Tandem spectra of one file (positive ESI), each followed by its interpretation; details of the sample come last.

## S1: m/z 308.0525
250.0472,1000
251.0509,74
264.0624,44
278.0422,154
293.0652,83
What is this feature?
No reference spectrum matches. Formula: undetermined. Retention 251 s.

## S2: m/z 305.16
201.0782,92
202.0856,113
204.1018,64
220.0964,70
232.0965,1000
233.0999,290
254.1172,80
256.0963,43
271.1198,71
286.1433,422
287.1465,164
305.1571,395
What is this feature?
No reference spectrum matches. Formula: undetermined. Retention 256 s.

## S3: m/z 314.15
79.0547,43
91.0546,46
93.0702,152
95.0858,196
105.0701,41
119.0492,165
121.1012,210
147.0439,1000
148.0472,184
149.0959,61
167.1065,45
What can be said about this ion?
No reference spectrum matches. Formula: undetermined. By mass alone: 149.0959 C10H13O+, 95.0858 C7H11+, 93.0702 C7H9+. Retention 253 s.

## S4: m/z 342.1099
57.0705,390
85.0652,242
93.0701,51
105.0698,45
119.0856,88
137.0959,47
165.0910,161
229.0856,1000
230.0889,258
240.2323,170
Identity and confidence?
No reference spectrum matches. Formula: undetermined. By mass alone: 119.0856 C9H11+, 93.0701 C7H9+, 85.0652 C5H9O+. Retention 276 s.

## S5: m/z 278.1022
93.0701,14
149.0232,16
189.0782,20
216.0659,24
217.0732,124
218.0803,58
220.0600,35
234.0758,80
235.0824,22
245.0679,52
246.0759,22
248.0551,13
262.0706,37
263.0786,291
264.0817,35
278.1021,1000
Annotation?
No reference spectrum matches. Formula: undetermined. By mass alone: 149.0232 C8H5O3+. Retention 275 s.

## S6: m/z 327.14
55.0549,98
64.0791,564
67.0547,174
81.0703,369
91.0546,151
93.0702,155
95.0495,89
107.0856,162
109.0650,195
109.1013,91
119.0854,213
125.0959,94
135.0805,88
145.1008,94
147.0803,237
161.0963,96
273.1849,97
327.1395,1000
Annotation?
Best ion formula, uncertain: C17H21NNaO4+. The selected precursor is its M+1 isotope peak. (p = 0.64). Retention 260 s.

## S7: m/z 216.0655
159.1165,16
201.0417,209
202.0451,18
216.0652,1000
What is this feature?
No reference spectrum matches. Formula: undetermined. Retention 266 s.

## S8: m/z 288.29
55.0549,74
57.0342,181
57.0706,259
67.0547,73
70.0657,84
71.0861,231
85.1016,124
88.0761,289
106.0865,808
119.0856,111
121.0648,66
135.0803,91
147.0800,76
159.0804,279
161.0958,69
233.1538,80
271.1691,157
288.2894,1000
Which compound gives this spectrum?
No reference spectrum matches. Formula: undetermined. By mass alone: 106.0865 C4H12NO2+, 88.0761 C4H10NO+, 85.1016 C6H13+, 71.0861 C5H11+, 67.0547 C5H7+. Retention 261 s.

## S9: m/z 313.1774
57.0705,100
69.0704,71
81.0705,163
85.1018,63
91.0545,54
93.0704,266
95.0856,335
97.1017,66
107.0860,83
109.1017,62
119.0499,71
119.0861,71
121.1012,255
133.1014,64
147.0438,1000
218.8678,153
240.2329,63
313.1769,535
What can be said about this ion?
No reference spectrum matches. Formula: undetermined. By mass alone: 133.1014 C10H13+, 119.0861 C9H11+, 109.1017 C8H13+, 107.0860 C8H11+, 97.1017 C7H13+, 95.0856 C7H11+, 93.0704 C7H9+, 91.0545 C7H7+, 85.1018 C6H13+, 81.0705 C6H9+, 69.0704 C5H9+. Retention 262 s.

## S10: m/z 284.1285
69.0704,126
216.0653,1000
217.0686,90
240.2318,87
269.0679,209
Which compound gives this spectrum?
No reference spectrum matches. Formula: undetermined. By mass alone: 69.0704 C5H9+. Retention 260 s.

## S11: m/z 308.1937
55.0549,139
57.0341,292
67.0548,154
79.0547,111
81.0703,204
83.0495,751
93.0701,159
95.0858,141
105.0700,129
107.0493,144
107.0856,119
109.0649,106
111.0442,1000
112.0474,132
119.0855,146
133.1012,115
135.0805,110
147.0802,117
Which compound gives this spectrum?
The ion is C18H27O4+. The selected precursor is its M+1 isotope peak. (p = 0.94). Retention 270 s.

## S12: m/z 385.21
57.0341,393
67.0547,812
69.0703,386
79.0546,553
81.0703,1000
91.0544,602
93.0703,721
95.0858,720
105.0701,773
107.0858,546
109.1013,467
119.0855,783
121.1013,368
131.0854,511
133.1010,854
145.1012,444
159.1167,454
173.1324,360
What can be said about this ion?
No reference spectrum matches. Formula: undetermined. By mass alone: 173.1324 C13H17+, 159.1167 C12H15+, 145.1012 C11H13+, 133.1010 C10H13+, 131.0854 C10H11+, 119.0855 C9H11+, 109.1013 C8H13+, 107.0858 C8H11+, 105.0701 C8H9+, 95.0858 C7H11+, 93.0703 C7H9+, 91.0544 C7H7+, 81.0703 C6H9+, 79.0546 C6H7+, 69.0703 C5H9+, 67.0547 C5H7+. Possible markers: 91.0544 (benzyl or tropylium). Retention 269 s.

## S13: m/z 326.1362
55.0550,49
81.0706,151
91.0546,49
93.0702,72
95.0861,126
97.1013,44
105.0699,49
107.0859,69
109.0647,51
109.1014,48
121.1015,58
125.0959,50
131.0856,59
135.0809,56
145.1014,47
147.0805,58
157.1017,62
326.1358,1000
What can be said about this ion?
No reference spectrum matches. Formula: undetermined. By mass alone: 157.1017 C12H13+, 145.1014 C11H13+, 135.0809 C9H11O+, 131.0856 C10H11+, 125.0959 C8H13O+, 109.1014 C8H13+, 109.0647 C7H9O+, 107.0859 C8H11+, 105.0699 C8H9+, 97.1013 C7H13+, 95.0861 C7H11+, 93.0702 C7H9+, 91.0546 C7H7+. Possible markers: 91.0546 (benzyl or tropylium). Retention 263 s.

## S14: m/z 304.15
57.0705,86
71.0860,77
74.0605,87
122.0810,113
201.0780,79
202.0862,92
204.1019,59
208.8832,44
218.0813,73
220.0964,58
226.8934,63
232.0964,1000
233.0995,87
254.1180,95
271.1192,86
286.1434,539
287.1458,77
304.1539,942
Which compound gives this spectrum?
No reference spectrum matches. Formula: undetermined. By mass alone: 122.0810 C4H12NO3+, 74.0605 C3H8NO+, 71.0860 C5H11+. Retention 268 s.

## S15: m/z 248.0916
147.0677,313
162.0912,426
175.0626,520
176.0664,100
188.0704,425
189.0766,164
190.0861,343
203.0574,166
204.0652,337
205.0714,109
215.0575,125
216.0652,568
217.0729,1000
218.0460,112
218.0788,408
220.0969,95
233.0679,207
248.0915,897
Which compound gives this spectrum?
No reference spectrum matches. Formula: undetermined. By mass alone: 162.0912 C10H12NO+. Retention 276 s.

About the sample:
Sample origin: Euphorbiaceae
MS platform: Q-Exactive Plus
Preparation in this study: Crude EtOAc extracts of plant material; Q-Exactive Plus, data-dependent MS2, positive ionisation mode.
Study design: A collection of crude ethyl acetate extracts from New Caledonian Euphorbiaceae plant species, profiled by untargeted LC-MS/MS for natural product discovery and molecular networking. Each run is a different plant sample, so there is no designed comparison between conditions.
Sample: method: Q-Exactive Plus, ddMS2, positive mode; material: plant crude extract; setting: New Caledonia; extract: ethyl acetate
Title: New Caledonian Euphorbiaceae part1
